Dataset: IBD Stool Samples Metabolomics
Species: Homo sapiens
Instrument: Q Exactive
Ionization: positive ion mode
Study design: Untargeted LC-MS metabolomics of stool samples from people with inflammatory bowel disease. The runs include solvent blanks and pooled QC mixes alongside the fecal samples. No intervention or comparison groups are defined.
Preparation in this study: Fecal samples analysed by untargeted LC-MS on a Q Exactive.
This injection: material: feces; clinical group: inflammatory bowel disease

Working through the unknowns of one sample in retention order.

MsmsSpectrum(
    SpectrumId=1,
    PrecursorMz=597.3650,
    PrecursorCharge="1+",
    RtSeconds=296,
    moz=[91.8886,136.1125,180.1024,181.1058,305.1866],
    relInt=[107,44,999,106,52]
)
[M+H]+ of C33H48N4O6; best candidate, uncertain: Stercobilinogen, CCC1C(=O)NC(Cc2[nH]c(Cc3[nH]c(CC4NC(=O)C(C)C4CC)c(C)c3CCC(=O)O)c(CCC(=O)O)c2C)C1C. Class: Tetrapyrroles and derivatives.
Peak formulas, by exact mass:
- 136.1125: C9H14N+
- 180.1024: C10H14NO2+
- 305.1866: C17H25N2O3+
Candidates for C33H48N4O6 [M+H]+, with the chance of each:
- 0.68 Stercobilinogen, CCC1C(=O)NC(Cc2[nH]c(Cc3[nH]c(CC4NC(=O)C(C)C4CC)c(C)c3CCC(=O)O)c(CCC(=O)O)c2C)C1C
- 0.32 none of these

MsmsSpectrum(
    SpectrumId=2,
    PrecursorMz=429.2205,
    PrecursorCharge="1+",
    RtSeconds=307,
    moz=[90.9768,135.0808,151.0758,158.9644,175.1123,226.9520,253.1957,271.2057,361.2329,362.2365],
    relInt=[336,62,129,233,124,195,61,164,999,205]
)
Fragments with one fitting formula: 135.0808 C9H11O+.

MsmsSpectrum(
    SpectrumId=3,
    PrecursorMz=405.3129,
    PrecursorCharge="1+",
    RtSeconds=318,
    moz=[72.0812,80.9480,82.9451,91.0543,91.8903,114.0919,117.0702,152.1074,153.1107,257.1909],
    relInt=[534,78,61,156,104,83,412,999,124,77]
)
Candidate ion formulas, none certain: C24H41N2O3+ (59% of fragment height). The first would be C24H40N2O3 as [M+H]+. Under C24H41N2O3+: peaks explained: 257.1909 C18H25O+, 152.1074 C9H14NO+, 117.0702 C9H9+, 114.0919 C6H12NO+, 91.0543 C7H7+, 72.0812 C4H10N+.

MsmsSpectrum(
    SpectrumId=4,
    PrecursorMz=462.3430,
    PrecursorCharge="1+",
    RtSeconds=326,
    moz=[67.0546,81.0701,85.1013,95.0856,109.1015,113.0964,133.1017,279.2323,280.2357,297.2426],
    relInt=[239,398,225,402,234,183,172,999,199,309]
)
Ion formula probably C24H48NO7+. This ion alone may not settle the call.
Peak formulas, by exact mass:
- 67.0546: C5H7+
- 81.0701: C6H9+
- 85.1013: C6H13+
- 95.0856: C7H11+
- 109.1015: C8H13+
- 113.0964: C7H13O+
- 133.1017: C10H13+
- 297.2426: C18H33O3+

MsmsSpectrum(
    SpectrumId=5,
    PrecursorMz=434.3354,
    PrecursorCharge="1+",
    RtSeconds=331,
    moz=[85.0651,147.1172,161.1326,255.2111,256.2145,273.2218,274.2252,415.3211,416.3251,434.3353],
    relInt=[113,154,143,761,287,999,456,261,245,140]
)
C27H45O4+; most likely C27H44O4 as [M+H]+. No structure assigned. The selected precursor is its M+1 isotope peak.

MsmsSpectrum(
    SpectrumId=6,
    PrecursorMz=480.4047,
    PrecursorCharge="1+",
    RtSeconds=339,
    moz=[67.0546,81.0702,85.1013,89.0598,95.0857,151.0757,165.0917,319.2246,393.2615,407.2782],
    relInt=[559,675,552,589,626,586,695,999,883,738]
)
Fragments with one fitting formula: 165.0917 C10H13O2+, 95.0857 C7H11+, 89.0598 C4H9O2+, 85.1013 C6H13+, 81.0702 C6H9+, 67.0546 C5H7+. Often a marker: 89.0598 (polyethylene glycol unit); isomers are possible.

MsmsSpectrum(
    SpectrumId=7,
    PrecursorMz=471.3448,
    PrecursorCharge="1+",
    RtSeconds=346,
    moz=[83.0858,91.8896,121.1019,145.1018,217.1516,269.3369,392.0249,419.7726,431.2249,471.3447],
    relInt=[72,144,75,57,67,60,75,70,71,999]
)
Ion formula probably C28H48NaO4+. This ion alone may not settle the call.

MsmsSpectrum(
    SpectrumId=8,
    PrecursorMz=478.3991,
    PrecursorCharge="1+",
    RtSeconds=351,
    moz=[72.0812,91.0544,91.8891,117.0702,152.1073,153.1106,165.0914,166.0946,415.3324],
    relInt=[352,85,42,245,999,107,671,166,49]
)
Fragments with one fitting formula: 152.1073 C9H14NO+, 117.0702 C9H9+, 91.0544 C7H7+, 72.0812 C4H10N+.

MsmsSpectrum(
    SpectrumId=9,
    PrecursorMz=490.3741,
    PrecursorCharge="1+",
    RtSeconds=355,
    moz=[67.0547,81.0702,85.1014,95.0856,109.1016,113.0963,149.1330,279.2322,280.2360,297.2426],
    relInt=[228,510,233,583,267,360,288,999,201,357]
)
Ion formula probably C24H53NNaO7+. This ion alone may not settle the call.
Peak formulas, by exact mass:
- 67.0547: C5H7+
- 81.0702: C6H9+
- 85.1014: C6H13+
- 95.0856: C7H11+
- 109.1016: C8H13+
- 113.0963: C7H13O+
- 149.1330: C11H17+

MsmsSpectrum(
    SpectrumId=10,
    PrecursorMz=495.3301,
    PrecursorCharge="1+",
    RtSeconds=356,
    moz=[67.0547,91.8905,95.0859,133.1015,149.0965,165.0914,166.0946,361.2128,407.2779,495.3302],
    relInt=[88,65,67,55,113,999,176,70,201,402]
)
Fragments with one fitting formula: 149.0965 C10H13O+, 133.1015 C10H13+, 95.0859 C7H11+, 67.0547 C5H7+.

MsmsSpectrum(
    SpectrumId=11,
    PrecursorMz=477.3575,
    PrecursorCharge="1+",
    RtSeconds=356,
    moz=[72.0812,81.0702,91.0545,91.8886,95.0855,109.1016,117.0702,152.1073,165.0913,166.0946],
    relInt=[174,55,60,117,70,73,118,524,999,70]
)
Ion formula probably C29H49O5+. This scan alone may not settle the call.
Peak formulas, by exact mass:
- 81.0702: C6H9+
- 91.0545: C7H7+
- 95.0855: C7H11+
- 109.1016: C8H13+
- 117.0702: C9H9+
- 165.0913: C10H13O2+

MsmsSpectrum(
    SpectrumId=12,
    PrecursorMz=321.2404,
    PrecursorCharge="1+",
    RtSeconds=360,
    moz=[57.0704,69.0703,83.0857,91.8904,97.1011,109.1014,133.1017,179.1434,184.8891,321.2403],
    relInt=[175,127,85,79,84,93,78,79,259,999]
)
C18H34NaO3+; most likely C18H34O3 as [M+Na]+. No structure assigned. Class: Fatty Acyls. This ion alone may not settle the call.
Peak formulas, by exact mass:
- 57.0704: C4H9+
- 69.0703: C5H9+
- 83.0857: C6H11+
- 97.1011: C7H13+
- 109.1014: C8H13+
- 133.1017: C10H13+
- 179.1434: C12H19O+
- 321.2403: C18H34NaO3+ precursor

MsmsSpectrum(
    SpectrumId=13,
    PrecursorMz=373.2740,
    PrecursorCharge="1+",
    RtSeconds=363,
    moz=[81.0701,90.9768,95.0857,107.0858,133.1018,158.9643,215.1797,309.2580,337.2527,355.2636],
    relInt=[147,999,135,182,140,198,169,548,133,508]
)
Ion formula C24H37O3+; adduct and structure open. Class: Steroids and steroid derivatives.
Peak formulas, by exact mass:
- 81.0701: C6H9+
- 95.0857: C7H11+
- 107.0858: C8H11+
- 133.1018: C10H13+
- 215.1797: C16H23+
- 309.2580: C23H33+ loss of CH2O2 + H2O
- 337.2527: C24H33O+ loss of 2 H2O
- 355.2636: C24H35O2+ loss of H2O
Candidates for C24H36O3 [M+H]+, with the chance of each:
- 0.10 CC(CCC(=O)O)C1CCC2C3=CCC4CCCCC4(C)C3CC(=O)C21C (in silico)
- 0.90 none of these

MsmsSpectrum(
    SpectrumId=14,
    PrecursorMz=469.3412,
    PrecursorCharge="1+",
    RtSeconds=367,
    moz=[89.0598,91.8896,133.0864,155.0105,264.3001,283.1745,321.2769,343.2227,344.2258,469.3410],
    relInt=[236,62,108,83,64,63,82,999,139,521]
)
Fragments with one fitting formula: 133.0864 C6H13O3+, 89.0598 C4H9O2+. Often a marker: 89.0598 (polyethylene glycol unit); isomers are possible.

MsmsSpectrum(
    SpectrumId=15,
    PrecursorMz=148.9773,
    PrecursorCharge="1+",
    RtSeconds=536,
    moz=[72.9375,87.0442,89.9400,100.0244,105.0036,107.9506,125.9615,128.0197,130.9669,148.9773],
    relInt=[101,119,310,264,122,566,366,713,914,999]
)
Likely inorganic or metal-containing ion.
